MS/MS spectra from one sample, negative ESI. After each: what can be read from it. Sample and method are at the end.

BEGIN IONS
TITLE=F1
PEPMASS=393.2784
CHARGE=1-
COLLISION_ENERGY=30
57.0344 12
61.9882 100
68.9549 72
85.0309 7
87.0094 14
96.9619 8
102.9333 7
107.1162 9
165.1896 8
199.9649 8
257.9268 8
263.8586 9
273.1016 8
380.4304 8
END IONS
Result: Small ions: 87.0094 C3H3O3-, 57.0344 C3H5O-. Retention 11.4 min.

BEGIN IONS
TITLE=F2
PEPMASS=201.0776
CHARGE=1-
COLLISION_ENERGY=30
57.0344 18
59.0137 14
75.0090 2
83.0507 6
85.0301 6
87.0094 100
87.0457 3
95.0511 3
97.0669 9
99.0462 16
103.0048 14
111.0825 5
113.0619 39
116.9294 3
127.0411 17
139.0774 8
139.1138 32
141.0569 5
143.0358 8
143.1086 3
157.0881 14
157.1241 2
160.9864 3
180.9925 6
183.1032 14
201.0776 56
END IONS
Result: Ion formula probably C9H13O5-. (p = 0.85). Retention 11.4 min.
Peaks:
57.0344 C3H5O-
59.0137 C2H3O2-
83.0507 C5H7O-
85.0301 C4H5O2-
87.0094 C3H3O3-
97.0669 C6H9O-
99.0462 C5H7O2-
103.0048 C3H3O4- (loss of C6H10O)
111.0825 C7H11O- (loss of C2H2O4)
113.0619 C6H9O2- (loss of C3H4O3)
127.0411 C6H7O3- (loss of C3H6O2)
139.0774 C8H11O2- (loss of CH2O3)
143.0358 C6H7O4- (loss of C3H6O)
157.0881 C8H13O3- (loss of CO2)
201.0776 C9H13O5- precursor

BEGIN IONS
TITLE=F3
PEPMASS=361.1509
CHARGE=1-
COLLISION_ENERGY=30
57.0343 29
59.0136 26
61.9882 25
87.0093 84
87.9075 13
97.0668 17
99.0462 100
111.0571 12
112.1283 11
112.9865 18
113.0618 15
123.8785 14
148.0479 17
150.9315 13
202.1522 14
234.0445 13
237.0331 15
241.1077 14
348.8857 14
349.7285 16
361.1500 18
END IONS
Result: Small ions: 111.0571 C5H7N2O-, 87.0093 C3H3O3-, 59.0136 C2H3O2-, 57.0343 C3H5O-. Retention 11.4 min.

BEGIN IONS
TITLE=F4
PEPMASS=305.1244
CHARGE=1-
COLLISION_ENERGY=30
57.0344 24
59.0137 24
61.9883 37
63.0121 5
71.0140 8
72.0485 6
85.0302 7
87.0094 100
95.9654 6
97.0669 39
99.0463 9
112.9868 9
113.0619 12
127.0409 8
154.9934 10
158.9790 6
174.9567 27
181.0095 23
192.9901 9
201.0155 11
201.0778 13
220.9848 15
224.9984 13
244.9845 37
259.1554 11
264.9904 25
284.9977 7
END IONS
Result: Ion formula probably C13H21O8-. Another ion of the same compound would help confirm this. (p = 0.81). Retention 11.4 min.
Peaks:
57.0344 C3H5O-
59.0137 C2H3O2-
71.0140 C3H3O2-
85.0302 C4H5O2-
87.0094 C3H3O3-
97.0669 C6H9O-
113.0619 C6H9O2-
127.0409 C6H7O3-
201.0778 C9H13O5-

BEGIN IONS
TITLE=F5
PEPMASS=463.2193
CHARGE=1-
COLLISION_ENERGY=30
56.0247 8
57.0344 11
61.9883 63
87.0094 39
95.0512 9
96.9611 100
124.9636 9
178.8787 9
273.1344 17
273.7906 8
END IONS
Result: Small ions: 87.0094 C3H3O3-, 57.0344 C3H5O-. Retention 11.4 min.

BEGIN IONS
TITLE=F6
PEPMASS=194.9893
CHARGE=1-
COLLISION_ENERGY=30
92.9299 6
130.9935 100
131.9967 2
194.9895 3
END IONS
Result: Formula candidates: C5H8O4PS- 0.09. Retention 11.4 min.

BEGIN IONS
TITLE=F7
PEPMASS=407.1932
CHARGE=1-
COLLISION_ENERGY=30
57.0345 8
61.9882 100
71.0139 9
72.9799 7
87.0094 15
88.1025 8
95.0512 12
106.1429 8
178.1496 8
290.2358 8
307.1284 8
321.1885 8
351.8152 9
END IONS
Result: Small ions: 87.0094 C3H3O3-, 71.0139 C3H3O2-, 57.0345 C3H5O-. Retention 11.4 min.

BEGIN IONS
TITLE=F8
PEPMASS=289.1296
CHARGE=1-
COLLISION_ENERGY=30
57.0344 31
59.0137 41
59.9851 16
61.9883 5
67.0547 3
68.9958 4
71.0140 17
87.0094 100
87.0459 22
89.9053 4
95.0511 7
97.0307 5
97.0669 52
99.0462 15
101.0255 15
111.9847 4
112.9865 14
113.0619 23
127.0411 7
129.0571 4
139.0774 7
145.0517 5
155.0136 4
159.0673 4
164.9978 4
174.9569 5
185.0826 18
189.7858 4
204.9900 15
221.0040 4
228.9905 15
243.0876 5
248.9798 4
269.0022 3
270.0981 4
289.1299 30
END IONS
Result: Ion formula probably C13H21O7-. (p = 0.72). Retention 11.5 min.
Peaks:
57.0344 C3H5O-
59.0137 C2H3O2-
71.0140 C3H3O2-
87.0094 C3H3O3-
87.0459 C4H7O2-
95.0511 C6H7O-
97.0669 C6H9O-
99.0462 C5H7O2-
101.0255 C4H5O3-
113.0619 C6H9O2-
127.0411 C6H7O3-
139.0774 C8H11O2-
145.0517 C6H9O4-
185.0826 C9H13O4-
243.0876 C11H15O6- (loss of C2H6O)
289.1299 C13H21O7- precursor

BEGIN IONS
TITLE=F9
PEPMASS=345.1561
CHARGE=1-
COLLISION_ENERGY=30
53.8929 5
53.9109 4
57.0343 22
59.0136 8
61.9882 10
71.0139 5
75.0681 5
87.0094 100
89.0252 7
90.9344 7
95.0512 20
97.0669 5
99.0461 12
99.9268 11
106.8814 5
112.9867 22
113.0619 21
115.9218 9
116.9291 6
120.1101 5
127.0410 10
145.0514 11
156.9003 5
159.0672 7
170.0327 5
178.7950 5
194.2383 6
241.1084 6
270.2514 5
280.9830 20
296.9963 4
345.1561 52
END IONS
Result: Ion formula probably C16H25O8-. This spectrum alone may not be enough to confirm it. (p = 0.67). Retention 11.6 min.
Peaks:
57.0343 C3H5O-
59.0136 C2H3O2-
71.0139 C3H3O2-
87.0094 C3H3O3-
89.0252 C3H5O3-
95.0512 C6H7O-
97.0669 C6H9O-
99.0461 C5H7O2-
113.0619 C6H9O2-
127.0410 C6H7O3-
145.0514 C6H9O4-
159.0672 C7H11O4-
241.1084 C12H17O5-
345.1561 C16H25O8- precursor

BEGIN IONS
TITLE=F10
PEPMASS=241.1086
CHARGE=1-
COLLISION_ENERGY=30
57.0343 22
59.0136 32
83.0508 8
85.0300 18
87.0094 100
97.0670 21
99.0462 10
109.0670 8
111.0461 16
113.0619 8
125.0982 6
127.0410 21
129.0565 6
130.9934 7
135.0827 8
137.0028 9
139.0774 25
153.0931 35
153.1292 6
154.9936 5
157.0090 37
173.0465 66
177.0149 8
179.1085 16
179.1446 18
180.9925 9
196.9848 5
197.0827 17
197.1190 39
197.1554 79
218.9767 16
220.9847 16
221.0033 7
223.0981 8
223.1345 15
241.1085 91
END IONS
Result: Ion formula probably C12H17O5-. Another ion of the same compound would help confirm this. (p = 0.66) The spectrum may be mixed. Retention 11.6 min.
Peaks:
57.0343 C3H5O-
59.0136 C2H3O2-
83.0508 C5H7O-
85.0300 C4H5O2-
87.0094 C3H3O3-
97.0670 C6H9O-
99.0462 C5H7O2-
109.0670 C7H9O-
111.0461 C6H7O2-
125.0982 C8H13O-
127.0410 C6H7O3-
129.0565 C6H9O3-
135.0827 C9H11O-
139.0774 C8H11O2-
153.0931 C9H13O2- (loss of C3H4O3)
153.1292 C10H17O- (loss of C2O4)
173.0465 C7H9O5- (loss of C5H8)
179.1085 C11H15O2- (loss of CH2O3)
197.0827 C10H13O4- (loss of C2H4O)
197.1190 C11H17O3- (loss of CO2)
223.0981 C12H15O4- (loss of H2O)
241.1085 C12H17O5- precursor

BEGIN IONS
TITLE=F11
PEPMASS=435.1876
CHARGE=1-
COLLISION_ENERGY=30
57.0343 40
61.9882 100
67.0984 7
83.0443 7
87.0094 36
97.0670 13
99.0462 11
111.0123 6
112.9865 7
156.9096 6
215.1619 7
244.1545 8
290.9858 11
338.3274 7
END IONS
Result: Ion formula probably C19H31O11-. Another ion of the same compound would help confirm this. Retention 11.6 min.

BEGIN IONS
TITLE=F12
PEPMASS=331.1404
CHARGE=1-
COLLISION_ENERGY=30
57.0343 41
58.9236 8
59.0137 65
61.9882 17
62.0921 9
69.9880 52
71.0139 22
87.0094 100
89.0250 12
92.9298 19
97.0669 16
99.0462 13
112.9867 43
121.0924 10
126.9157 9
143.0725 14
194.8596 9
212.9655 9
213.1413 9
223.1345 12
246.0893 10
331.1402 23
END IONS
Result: Small ions: 89.0250 C3H5O3-, 87.0094 C3H3O3-, 71.0139 C3H3O2-, 59.0137 C2H3O2-, 57.0343 C3H5O-. Retention 11.6 min.

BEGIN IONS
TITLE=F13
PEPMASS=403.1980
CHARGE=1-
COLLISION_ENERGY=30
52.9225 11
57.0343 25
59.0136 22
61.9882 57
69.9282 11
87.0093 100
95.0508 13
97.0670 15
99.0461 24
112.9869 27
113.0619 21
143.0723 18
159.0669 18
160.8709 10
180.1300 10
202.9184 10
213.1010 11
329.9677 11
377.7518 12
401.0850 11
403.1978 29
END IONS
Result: Ion formula probably C19H31O9-. This spectrum alone may not be enough to confirm it. (p = 0.64) The spectrum may be mixed. Retention 11.6 min.
Peaks:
57.0343 C3H5O-
59.0136 C2H3O2-
87.0093 C3H3O3-
95.0508 C6H7O-
99.0461 C5H7O2-
113.0619 C6H9O2-
143.0723 C7H11O3-
159.0669 C7H11O4-
403.1978 C19H31O9- precursor

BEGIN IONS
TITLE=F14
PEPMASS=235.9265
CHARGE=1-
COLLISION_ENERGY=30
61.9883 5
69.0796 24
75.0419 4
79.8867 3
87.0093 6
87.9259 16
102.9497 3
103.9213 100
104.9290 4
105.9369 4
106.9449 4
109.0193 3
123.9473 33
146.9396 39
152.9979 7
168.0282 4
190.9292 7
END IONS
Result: Reads as inorganic or metal-containing ion. (p = 0.80). Retention 11.7 min.

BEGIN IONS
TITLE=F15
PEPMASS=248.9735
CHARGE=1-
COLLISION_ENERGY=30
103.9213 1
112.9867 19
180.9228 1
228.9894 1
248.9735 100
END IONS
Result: Reads as inorganic or metal-containing ion. (p = 0.65). Retention 11.7 min.

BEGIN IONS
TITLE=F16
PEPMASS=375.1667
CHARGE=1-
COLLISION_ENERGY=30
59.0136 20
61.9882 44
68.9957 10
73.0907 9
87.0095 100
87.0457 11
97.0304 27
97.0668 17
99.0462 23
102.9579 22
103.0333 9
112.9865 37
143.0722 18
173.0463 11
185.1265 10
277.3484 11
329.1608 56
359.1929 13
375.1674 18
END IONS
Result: Ion formula probably C17H27O9-. A better scan would help confirm this. (p = 0.74). Retention 11.7 min.
Peaks:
59.0136 C2H3O2-
87.0095 C3H3O3-
87.0457 C4H7O2-
97.0304 C5H5O2-
97.0668 C6H9O-
99.0462 C5H7O2-
143.0722 C7H11O3-
173.0463 C7H9O5-
329.1608 C16H25O7- (loss of CH2O2)
375.1674 C17H27O9- precursor

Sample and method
Organism or sample type: Homo sapiens
Acquired on: Thermo Q Exactive Orbitrap
Study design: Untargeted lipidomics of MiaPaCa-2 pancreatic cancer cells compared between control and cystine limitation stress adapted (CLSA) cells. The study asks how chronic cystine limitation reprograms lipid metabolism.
Material: pancreatic cancer cells
Extract: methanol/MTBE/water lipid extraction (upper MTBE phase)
Strain: MiaPaCa-2
Sample: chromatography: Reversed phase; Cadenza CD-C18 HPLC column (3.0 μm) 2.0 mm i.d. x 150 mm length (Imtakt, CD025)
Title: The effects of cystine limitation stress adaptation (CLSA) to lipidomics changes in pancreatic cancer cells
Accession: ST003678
